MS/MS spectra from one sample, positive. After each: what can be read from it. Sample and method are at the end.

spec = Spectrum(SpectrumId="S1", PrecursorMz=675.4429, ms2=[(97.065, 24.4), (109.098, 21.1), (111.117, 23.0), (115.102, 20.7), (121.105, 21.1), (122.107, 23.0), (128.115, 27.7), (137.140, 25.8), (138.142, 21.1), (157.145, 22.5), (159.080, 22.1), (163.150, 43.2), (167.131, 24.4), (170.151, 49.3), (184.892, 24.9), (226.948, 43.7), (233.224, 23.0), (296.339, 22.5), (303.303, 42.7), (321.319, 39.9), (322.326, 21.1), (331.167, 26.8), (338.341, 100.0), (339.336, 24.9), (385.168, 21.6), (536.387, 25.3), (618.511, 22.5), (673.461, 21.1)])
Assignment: Fragments with one fitting formula: 163.150 C12H19+, 111.117 C8H15+. No formula scored well. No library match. Observed at 8.3 min.

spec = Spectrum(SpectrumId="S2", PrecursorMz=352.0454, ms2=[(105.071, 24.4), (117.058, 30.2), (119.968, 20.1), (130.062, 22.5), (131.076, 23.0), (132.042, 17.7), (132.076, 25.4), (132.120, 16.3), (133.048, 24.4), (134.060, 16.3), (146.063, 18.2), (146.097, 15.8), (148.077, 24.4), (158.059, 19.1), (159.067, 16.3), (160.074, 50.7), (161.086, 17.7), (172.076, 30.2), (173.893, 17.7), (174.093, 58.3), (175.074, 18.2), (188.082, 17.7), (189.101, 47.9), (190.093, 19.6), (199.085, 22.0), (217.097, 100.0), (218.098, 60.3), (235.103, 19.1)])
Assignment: No formula scored well. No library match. Observed at 3.1 min.

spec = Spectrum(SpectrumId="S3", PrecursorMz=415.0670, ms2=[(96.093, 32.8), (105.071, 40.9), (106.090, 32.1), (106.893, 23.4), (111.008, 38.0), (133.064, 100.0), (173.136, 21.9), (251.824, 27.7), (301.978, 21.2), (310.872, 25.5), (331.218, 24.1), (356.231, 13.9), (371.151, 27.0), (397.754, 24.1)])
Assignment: Ion formula probably C23H21Cl2OS+. This scan alone may not settle the call. Some main peaks are unassigned, so the spectrum may be mixed. Observed at 5.6 min.

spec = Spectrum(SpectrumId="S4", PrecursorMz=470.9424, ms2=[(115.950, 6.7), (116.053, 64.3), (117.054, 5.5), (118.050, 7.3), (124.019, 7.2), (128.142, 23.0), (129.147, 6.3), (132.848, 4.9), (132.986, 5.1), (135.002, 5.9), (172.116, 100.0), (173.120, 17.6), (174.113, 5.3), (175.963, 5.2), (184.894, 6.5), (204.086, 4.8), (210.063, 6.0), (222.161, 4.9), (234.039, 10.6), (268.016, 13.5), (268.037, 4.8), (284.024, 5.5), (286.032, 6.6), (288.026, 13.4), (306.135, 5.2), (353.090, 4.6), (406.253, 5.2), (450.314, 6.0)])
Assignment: Fragments with one fitting formula: 128.142 C8H18N+, 118.050 C4H8NO3+, 117.054 C5H9O3+. No formula scored well. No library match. Observed at 7.7 min.

spec = Spectrum(SpectrumId="S5", PrecursorMz=435.0125, ms2=[(114.915, 33.7), (119.045, 21.3), (131.120, 25.6, "C6H15N2O+"), (135.006, 26.9), (177.065, 100.0), (196.083, 23.8, "C6H14NO6+"), (197.138, 31.9), (212.068, 20.6), (228.976, 38.1), (260.097, 46.9, "C11H18NO4S+ (C3Cl2NNaO2 lost)"), (260.138, 10.0), (261.099, 16.9), (263.129, 23.1), (264.768, 10.6), (268.985, 20.0), (273.100, 21.3, "C12H18ClN2O3+ (C2ClNaO3S lost)"), (303.803, 16.2), (305.129, 26.2), (313.202, 26.9), (349.181, 20.6), (351.957, 18.1), (366.091, 20.6), (368.884, 20.6), (380.895, 20.6), (408.828, 18.8), (428.686, 10.0)])
Assignment: Ion formula probably C14H18Cl2N2NaO6S+. This ion alone may not settle the call. Observed at 4.2 min.

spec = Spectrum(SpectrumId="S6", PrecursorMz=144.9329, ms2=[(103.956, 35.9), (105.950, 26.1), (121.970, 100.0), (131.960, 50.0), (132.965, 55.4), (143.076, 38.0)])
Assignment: Likely inorganic or metal-containing ion. Observed at 7.7 min.

spec = Spectrum(SpectrumId="S7", PrecursorMz=435.0134, ms2=[(103.039, 34.2, "C4H7O3+"), (130.997, 28.3), (135.856, 20.4), (140.010, 20.4), (144.915, 22.4), (167.116, 25.7, "C7H16N2NaO+"), (171.060, 29.0), (173.830, 23.0), (177.067, 72.4), (178.062, 21.7), (200.002, 19.1), (207.049, 21.7), (217.094, 18.4, "C10H14N2NaO2+"), (228.790, 32.9), (234.079, 17.1), (256.890, 23.7), (260.100, 100.0), (275.117, 22.4), (284.861, 18.4), (284.911, 17.8), (324.120, 31.6), (342.059, 19.7), (366.042, 21.1), (370.805, 19.1), (375.210, 30.9), (418.429, 29.0), (420.139, 27.0), (432.514, 13.8)])
Assignment: Ion C14H18Cl2N2NaO6S+, likely [M+Na]+ of C14H18Cl2N2O6S; structure open. This ion alone may not settle the call. Observed at 4.2 min.

spec = Spectrum(SpectrumId="S8", PrecursorMz=393.1612, ms2=[(121.027, 15.0, "C7H5O2+"), (149.026, 100.0, "C8H5O3+"), (150.031, 11.9), (151.023, 11.6, "C4H7O6+"), (167.030, 11.9, "C3H7N2O6+"), (175.000, 15.8, "C4H3N2O6+"), (213.002, 7.5, "C8H5O7+ (C11H20N2 lost)"), (223.855, 10.1), (293.154, 6.7, "C15H21N2O4+ (C4H4O3 lost)"), (360.227, 9.8), (379.324, 6.2), (390.277, 7.2), (391.219, 9.8), (391.274, 7.8)])
Assignment: Ion formula probably C19H25N2O7+. This scan alone may not settle the call. Observed at 8.1 min.
Chance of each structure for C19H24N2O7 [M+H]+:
  O=C(OCCN1CCOCC1)C1CC(O)CN1C(=O)c1ccc2c(c1)OCO2, p=29%
  something else, p=71%

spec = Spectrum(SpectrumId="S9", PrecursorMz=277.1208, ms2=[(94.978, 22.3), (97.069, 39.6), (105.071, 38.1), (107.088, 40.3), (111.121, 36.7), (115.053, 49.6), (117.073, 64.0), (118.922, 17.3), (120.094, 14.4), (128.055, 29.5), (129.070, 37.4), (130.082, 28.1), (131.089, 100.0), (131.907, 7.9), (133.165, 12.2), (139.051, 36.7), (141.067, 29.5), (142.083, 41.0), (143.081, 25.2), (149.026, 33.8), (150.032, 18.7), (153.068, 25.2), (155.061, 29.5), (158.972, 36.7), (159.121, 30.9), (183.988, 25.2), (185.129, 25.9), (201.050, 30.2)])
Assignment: Tentative formulas, best first: C11H21N2O4S+, score 0.16. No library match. Observed at 6.7 min.

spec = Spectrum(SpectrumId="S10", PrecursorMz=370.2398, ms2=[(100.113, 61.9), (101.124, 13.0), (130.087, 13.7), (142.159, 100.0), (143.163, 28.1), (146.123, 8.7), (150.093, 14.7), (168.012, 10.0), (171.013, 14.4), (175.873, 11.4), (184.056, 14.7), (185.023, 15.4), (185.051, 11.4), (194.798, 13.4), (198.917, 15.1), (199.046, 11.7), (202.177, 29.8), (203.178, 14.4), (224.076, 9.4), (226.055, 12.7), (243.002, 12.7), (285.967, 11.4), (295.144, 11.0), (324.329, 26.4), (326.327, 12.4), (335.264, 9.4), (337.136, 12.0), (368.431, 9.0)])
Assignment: Fragments with one fitting formula: 142.159 C9H20N+, 100.113 C6H14N+. Tentative formulas, best first: C20H36NO3S+, score 0.22. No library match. Observed at 6.1 min.

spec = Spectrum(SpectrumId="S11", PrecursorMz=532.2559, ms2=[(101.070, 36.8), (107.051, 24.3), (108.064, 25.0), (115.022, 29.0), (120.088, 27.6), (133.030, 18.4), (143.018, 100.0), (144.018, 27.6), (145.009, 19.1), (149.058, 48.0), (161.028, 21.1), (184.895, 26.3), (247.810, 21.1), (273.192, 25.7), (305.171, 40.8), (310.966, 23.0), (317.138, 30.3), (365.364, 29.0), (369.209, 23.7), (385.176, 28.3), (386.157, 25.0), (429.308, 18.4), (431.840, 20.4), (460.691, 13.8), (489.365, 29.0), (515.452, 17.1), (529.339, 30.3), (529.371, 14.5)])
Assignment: Fragments with one fitting formula: 108.064 C3H10NO3+, 101.070 C4H9N2O+. No formula scored well. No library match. Observed at 7.4 min.

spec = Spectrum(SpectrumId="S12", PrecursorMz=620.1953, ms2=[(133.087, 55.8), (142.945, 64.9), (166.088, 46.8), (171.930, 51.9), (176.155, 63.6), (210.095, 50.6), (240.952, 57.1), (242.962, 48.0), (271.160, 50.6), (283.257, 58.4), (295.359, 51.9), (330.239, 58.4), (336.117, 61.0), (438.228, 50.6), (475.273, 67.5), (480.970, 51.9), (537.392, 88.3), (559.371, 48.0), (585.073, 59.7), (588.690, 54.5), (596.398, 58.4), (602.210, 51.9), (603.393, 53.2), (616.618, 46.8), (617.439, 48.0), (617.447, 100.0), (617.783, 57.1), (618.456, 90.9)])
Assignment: Ion formula probably C27H35NNaO14+. This ion alone may not settle the call. Observed at 8.0 min.

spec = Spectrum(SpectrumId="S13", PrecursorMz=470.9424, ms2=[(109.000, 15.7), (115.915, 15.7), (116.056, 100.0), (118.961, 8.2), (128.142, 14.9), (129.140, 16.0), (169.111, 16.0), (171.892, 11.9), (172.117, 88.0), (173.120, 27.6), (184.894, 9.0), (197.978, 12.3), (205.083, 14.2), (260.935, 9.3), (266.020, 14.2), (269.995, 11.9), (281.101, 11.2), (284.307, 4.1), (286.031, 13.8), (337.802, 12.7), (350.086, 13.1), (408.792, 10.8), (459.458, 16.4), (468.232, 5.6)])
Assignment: Fragments with one fitting formula: 129.140 C7H17N2+, 128.142 C8H18N+. No formula scored well. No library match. Observed at 8.0 min.

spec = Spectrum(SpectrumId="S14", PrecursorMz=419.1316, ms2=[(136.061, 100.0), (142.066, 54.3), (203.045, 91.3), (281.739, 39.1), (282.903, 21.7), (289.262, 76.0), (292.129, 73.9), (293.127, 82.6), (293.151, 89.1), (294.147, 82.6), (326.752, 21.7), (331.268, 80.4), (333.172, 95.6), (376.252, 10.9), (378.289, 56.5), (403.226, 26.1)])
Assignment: Tentative formulas, best first: C20H21F2N4O2S+, score 0.83. Top candidate: [M+H]+ of C20H20F2N4O2S. Assuming C20H21F2N4O2S+: fragments: 333.172 C20H21N4O+, 203.045 C8H9F2N2S+, 136.061 C5H11FNS+. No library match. Observed at 6.4 min.

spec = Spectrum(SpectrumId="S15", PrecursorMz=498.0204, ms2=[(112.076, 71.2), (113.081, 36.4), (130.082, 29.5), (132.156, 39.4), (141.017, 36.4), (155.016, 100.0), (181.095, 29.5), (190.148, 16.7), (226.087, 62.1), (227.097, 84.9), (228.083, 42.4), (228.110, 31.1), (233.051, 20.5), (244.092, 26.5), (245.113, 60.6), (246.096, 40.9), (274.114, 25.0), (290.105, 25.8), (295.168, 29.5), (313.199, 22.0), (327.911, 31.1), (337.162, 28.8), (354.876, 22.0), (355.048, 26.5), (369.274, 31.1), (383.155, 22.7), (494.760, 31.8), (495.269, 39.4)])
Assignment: Fragments with one fitting formula: 113.081 C4H9N4+. Tentative formulas, best first: C16H22BrKN5O4S+, score 0.24. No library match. Observed at 3.8 min.

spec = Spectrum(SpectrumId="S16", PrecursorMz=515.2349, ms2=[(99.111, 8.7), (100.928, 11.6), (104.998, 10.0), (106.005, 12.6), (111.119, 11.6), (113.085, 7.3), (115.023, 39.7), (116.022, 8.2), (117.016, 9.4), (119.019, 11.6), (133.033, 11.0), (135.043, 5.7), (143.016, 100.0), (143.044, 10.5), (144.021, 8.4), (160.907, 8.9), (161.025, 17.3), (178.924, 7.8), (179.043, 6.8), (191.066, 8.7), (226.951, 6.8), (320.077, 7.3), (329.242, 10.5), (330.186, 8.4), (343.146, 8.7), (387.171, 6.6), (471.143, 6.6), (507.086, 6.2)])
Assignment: Fragments with one fitting formula: 143.044 C5H7N2O3+, 111.119 C8H15+. No formula scored well. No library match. Observed at 7.0 min.

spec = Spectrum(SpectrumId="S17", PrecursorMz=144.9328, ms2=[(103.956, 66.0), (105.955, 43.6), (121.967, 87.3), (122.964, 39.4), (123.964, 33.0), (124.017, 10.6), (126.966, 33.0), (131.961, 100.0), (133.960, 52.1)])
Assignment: Likely inorganic or metal-containing ion. Observed at 8.3 min.

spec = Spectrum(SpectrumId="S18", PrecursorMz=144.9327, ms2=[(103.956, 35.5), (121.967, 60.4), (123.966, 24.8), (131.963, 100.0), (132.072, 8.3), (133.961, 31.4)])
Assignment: Likely inorganic or metal-containing ion. Observed at 7.7 min.

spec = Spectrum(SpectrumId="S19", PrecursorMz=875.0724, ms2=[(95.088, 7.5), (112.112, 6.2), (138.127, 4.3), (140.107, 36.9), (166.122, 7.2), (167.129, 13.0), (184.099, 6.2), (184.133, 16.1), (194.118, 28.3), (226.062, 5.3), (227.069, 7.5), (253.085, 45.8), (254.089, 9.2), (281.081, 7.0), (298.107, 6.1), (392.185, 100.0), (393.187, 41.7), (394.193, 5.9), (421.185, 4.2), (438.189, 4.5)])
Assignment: Fragments with one fitting formula: 112.112 C7H14N+, 95.088 C7H11+. No formula scored well. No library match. Observed at 5.0 min.

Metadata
Mass spectrometer: maXis
Run type: standard
Method: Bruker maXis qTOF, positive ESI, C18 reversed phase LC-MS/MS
Material: natural product library compound MLS000697746
Dataset: NIH Natural Products Library
